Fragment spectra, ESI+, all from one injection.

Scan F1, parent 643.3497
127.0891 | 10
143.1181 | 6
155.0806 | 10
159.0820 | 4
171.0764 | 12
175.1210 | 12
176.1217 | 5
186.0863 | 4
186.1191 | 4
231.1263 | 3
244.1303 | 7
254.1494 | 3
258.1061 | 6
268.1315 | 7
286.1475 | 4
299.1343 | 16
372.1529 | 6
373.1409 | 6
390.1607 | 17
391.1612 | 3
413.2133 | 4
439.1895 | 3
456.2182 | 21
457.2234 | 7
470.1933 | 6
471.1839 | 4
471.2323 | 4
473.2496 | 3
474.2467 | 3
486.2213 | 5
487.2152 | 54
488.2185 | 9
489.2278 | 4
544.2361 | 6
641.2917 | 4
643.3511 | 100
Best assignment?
Best ion formula, uncertain: C26H47N10O9+. Estimated probability 0.77. Retention 2.0 min.
Peaks: 643.3511: C26H47N10O9+ (precursor) | 544.2361: C19H32N10O9+• | 487.2152: C19H31N6O9+ (C7H16N4 lost) | 486.2213: C20H32N5O9+ (C6H15N5 lost) | 471.1839: C18H27N6O9+ (C8H20N4 lost) | 470.1933: C19H28N5O9+ (C7H19N5 lost) | 413.2133: C12H29N8O8+ | 373.1409: C16H23NO9+• | 372.1529: C14H22N5O7+ | 231.1263: C12H15N4O+ | 171.0764: C7H11N2O3+ | 159.0820: C11H11O+ | 143.1181: C7H15N2O+

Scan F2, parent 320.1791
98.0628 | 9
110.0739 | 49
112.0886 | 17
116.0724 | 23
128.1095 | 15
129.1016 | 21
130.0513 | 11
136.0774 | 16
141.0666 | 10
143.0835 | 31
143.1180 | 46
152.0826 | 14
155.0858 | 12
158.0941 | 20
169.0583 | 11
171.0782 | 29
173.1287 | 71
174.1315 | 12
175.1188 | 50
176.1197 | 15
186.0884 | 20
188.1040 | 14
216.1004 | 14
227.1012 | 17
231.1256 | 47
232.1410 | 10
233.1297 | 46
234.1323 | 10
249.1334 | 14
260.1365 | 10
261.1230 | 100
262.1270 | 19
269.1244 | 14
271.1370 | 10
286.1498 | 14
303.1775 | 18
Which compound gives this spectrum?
Low-mass fragments fit 155.0858 C12H11+, 136.0774 C8H10NO+. Commonly read as 136.0774 (tyrosine immonium), though other structures fit. Formula: undetermined. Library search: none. Retention 2.0 min.

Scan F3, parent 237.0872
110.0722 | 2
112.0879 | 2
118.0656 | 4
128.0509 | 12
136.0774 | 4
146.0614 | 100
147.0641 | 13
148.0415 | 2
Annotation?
Likely formula C11H12N2O4 ([M+H]+, ion C11H13N2O4+). Estimated probability 0.74. Retention 1.9 min.
Ranked candidates for C11H12N2O4 [M+H]+: 3-(3-hydroxy-2-oxo-2,3-dihydro-1H-indol-3-yl)-alanine, NC(CC1(O)C(=O)Nc2ccccc21)C(=O)O (0.22) | Formylkynurenine, NC(CC(=O)c1ccccc1NC=O)C(=O)O (0.11) | something else (0.67)
Peaks: 146.0614: C9H8NO+ (C2H5NO3 lost) | 128.0509: C9H6N+ (C2H7NO4 lost)

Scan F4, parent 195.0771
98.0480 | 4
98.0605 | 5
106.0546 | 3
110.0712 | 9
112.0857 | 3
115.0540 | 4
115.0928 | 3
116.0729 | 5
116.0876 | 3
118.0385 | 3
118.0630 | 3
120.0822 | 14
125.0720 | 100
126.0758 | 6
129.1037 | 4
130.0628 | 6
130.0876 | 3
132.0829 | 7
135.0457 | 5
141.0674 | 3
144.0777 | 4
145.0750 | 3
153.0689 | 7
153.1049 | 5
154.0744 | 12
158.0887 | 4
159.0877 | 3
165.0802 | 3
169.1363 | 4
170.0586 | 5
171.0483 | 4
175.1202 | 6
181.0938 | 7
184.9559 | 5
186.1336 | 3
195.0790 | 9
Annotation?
Composition C9H11N2O3+; not identified further. This scan alone may not settle the call. Estimated probability 0.97. Retention 2.0 min.
Peaks: 195.0790: C9H11N2O3+ (precursor) | 154.0744: C7H10N2O2+• | 135.0457: C8H7O2+ (CH4N2O lost) | 125.0720: C6H9N2O+ (C3H2O2 lost) | 120.0822: C8H10N+ (CHNO3 lost) | 98.0605: C5H8NO+ (C4H3NO2 lost)

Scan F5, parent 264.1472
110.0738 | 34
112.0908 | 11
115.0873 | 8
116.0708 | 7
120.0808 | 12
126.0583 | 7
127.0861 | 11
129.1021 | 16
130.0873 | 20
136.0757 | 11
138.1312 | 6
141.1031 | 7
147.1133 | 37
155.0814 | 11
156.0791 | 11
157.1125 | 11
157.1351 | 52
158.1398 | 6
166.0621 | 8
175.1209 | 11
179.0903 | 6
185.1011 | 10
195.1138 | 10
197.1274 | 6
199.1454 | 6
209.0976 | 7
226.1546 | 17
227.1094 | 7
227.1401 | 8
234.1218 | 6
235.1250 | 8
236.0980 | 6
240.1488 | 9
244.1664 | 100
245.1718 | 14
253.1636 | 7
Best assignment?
Low-mass fragments fit 157.1351 C8H17N2O+, 147.1133 C6H15N2O2+, 130.0873 C6H12NO2+, 120.0808 C8H10N+, 116.0708 C5H10NO2+, 115.0873 C5H11N2O+. Formula: undetermined. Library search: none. Retention 2.0 min.

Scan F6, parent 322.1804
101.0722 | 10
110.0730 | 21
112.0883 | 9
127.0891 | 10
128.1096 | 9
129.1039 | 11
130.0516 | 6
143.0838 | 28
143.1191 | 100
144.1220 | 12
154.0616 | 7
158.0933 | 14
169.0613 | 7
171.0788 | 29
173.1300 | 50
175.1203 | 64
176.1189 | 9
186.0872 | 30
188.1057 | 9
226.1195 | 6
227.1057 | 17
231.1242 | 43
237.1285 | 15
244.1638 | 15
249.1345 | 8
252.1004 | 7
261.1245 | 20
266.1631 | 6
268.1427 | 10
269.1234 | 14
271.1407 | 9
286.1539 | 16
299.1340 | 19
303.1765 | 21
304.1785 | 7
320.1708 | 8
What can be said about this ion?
Low-mass fragments fit 143.1191 C7H15N2O+, 129.1039 C6H13N2O+, 101.0722 C4H9N2O+. Formula: undetermined. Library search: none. Retention 1.9 min.

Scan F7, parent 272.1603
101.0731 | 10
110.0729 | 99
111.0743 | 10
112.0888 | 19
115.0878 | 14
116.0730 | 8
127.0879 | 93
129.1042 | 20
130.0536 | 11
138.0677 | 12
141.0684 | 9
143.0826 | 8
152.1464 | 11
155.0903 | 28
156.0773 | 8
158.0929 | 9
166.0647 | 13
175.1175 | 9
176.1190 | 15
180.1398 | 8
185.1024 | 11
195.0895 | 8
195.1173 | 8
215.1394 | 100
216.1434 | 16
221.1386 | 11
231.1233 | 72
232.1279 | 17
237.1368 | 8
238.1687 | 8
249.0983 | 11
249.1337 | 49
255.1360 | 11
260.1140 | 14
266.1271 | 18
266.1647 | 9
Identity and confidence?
Likely formula C12H21N3O4 ([M+H]+, ion C12H22N3O4+). Estimated probability 0.86. Retention 2.0 min.
Ranked candidates for C12H21N3O4 [M+H]+: Gly-Pro-Val, CC(C)C(NC(=O)C1CCCN1C(=O)CN)C(=O)O (0.29) | something else (0.71)
Peaks: 255.1360: C12H19N2O4+ (NH3 lost) | 215.1394: C10H19N2O3+ (C2H3NO lost) | 180.1398: C11H18NO+ (CH4N2O3 lost) | 176.1190: C10H14N3+ (C2H8O4 lost) | 158.0929: C6H12N3O2+ (C6H10O2 lost) | 156.0773: C6H10N3O2+ (C6H12O2 lost) | 143.0826: C6H11N2O2+ (C6H11NO2 lost) | 138.0677: C6H8N3O+ (C6H14O3 lost) | 130.0536: C8H6N2+• | 127.0879: C6H11N2O+ (C6H11NO3 lost) | 115.0878: C5H11N2O+ (C7H11NO3 lost)

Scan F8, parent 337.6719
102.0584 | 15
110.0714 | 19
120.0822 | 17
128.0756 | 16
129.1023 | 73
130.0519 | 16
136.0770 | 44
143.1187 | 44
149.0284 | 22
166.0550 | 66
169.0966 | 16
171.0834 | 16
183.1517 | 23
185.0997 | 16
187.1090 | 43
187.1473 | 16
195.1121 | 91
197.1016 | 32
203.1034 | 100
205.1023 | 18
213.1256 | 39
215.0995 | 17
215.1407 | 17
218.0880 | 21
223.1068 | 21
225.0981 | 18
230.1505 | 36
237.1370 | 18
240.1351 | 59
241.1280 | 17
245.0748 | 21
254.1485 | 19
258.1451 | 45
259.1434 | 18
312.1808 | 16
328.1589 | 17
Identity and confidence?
Low-mass fragments fit 136.0770 C8H10NO+, 120.0822 C8H10N+, 110.0714 C5H8N3+. Commonly read as 136.0770 (tyrosine immonium), 120.0822 (phenylalanine immonium), 110.0714 (histidine immonium), though other structures fit. Formula: undetermined. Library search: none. Retention 1.9 min.

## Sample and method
Source: Staphylococcus aureus
MS platform: maXis
Preparation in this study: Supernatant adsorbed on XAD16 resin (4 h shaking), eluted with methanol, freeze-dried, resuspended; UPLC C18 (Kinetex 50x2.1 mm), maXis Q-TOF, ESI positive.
Medium: BHI liquid medium
Material: culture supernatant XAD16 extract
Treatment: monoculture
Strain: JE2
Method: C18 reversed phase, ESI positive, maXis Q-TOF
Setting: anaerobic culture
Dataset: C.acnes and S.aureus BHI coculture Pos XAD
